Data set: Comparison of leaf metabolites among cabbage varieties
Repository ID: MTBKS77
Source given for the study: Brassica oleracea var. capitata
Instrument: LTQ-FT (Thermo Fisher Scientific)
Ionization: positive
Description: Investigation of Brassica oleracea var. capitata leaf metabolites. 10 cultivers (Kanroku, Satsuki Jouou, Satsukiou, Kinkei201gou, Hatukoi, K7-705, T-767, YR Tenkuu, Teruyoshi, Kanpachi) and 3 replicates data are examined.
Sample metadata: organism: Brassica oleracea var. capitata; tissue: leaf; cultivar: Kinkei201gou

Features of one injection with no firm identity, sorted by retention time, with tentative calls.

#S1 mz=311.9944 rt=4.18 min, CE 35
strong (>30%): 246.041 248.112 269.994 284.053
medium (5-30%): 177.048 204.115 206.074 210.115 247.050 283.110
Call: Likely metal adduct ion. This scan alone may not settle the call. Confidence 0.69.

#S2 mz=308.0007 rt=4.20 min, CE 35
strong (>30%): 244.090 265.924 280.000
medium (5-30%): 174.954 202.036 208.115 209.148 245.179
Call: Likely inorganic or metal-containing ion. This scan alone may not settle the call. Confidence 0.78.

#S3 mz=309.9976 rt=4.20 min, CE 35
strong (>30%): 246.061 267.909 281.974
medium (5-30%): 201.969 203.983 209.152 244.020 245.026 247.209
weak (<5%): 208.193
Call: Likely inorganic or metal-containing ion. This scan alone may not settle the call. Confidence 0.78.

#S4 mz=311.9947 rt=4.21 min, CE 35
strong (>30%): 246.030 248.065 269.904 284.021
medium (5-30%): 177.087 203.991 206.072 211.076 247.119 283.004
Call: Likely metal adduct ion. This scan alone may not settle the call. Confidence 0.69.

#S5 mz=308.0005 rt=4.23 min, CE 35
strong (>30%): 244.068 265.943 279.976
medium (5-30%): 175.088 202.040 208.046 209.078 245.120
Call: Likely inorganic or metal-containing ion. This scan alone may not settle the call. Confidence 0.78.

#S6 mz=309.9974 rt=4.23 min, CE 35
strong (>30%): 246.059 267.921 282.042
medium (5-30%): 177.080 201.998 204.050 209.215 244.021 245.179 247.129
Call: Likely inorganic or metal-containing ion. This scan alone may not settle the call. Confidence 0.78.

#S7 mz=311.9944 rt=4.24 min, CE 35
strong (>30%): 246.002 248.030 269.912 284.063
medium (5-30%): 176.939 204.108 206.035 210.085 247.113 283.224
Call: Likely metal adduct ion. This scan alone may not settle the call. Confidence 0.69.

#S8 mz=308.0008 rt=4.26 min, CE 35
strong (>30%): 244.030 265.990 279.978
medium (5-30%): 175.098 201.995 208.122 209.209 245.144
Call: Likely inorganic or metal-containing ion. This scan alone may not settle the call. Confidence 0.78.

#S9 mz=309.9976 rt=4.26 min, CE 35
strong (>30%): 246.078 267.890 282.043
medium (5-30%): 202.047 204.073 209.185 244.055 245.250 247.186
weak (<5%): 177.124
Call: Likely inorganic or metal-containing ion. This scan alone may not settle the call. Confidence 0.78.

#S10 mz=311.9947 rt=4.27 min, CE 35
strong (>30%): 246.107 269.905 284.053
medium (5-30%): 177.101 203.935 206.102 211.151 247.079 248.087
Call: Likely metal adduct ion. This scan alone may not settle the call. Confidence 0.69.

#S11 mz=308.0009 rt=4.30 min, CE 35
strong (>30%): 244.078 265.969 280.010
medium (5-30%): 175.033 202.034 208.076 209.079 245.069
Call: Likely inorganic or metal-containing ion. This scan alone may not settle the call. Confidence 0.78.

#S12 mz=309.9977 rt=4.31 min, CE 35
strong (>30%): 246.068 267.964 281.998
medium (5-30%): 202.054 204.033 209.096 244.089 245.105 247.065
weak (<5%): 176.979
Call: Likely inorganic or metal-containing ion. This scan alone may not settle the call. Confidence 0.78.

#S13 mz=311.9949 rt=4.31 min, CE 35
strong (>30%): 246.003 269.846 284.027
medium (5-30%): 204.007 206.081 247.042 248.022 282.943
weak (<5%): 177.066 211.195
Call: Likely metal adduct ion. This scan alone may not settle the call. Confidence 0.69.

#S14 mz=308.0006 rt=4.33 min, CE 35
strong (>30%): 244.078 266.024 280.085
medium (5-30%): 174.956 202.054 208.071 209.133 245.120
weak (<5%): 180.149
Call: Likely inorganic or metal-containing ion. This scan alone may not settle the call. Confidence 0.78.

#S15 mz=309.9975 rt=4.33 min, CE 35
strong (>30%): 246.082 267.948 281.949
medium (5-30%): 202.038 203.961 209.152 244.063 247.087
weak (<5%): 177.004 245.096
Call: Likely inorganic or metal-containing ion. Confidence 0.80.

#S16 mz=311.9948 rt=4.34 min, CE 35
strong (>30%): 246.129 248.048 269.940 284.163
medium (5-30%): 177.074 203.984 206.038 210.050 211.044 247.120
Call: Likely metal adduct ion. This scan alone may not settle the call. Confidence 0.69.

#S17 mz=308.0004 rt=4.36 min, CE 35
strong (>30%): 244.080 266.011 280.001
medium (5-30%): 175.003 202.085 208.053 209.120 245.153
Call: Likely inorganic or metal-containing ion. This scan alone may not settle the call. Confidence 0.78.

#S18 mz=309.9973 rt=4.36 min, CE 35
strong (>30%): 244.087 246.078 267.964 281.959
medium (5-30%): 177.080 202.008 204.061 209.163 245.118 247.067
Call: Likely inorganic or metal-containing ion. This scan alone may not settle the call. Confidence 0.78.

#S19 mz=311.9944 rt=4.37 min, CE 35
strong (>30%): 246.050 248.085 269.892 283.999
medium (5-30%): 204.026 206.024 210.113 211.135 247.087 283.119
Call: Likely metal adduct ion. This scan alone may not settle the call. Confidence 0.68.

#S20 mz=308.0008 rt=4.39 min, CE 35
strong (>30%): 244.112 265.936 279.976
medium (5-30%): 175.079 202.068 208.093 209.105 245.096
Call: Likely inorganic or metal-containing ion. This scan alone may not settle the call. Confidence 0.78.

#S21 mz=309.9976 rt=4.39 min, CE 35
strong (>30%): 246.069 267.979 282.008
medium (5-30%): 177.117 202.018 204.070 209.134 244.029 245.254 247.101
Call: Likely inorganic or metal-containing ion. This scan alone may not settle the call. Confidence 0.78.

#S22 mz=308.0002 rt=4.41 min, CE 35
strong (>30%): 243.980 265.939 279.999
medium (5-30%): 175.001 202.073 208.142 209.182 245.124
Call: Likely inorganic or metal-containing ion. This scan alone may not settle the call. Confidence 0.78.

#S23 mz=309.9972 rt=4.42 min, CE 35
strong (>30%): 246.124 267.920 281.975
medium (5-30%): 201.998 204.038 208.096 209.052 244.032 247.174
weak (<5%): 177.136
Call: Likely inorganic or metal-containing ion. This scan alone may not settle the call. Confidence 0.78.

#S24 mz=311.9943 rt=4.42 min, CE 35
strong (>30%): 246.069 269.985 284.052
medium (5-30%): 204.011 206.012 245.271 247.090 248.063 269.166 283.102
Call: Likely metal adduct ion. This scan alone may not settle the call. Confidence 0.69.

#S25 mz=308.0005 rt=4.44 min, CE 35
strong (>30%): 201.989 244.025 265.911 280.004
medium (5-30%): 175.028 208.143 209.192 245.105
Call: Likely inorganic or metal-containing ion. This scan alone may not settle the call. Confidence 0.78.

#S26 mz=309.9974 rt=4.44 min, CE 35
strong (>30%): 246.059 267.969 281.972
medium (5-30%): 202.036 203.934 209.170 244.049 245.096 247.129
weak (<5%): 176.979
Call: Likely inorganic or metal-containing ion. This scan alone may not settle the call. Confidence 0.78.

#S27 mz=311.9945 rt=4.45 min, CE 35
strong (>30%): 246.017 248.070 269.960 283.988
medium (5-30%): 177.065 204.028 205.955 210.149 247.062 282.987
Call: Likely metal adduct ion. This scan alone may not settle the call. Confidence 0.69.

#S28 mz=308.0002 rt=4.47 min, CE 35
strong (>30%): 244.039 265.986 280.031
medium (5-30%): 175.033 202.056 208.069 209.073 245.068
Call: Likely inorganic or metal-containing ion. This scan alone may not settle the call. Confidence 0.78.

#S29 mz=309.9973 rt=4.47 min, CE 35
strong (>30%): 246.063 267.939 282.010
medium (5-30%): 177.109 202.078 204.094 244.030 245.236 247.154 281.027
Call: Likely inorganic or metal-containing ion. This scan alone may not settle the call. Confidence 0.78.

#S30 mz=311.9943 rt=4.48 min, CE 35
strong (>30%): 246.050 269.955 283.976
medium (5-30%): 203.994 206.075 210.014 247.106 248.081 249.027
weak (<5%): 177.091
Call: Likely metal adduct ion. This scan alone may not settle the call. Confidence 0.69.
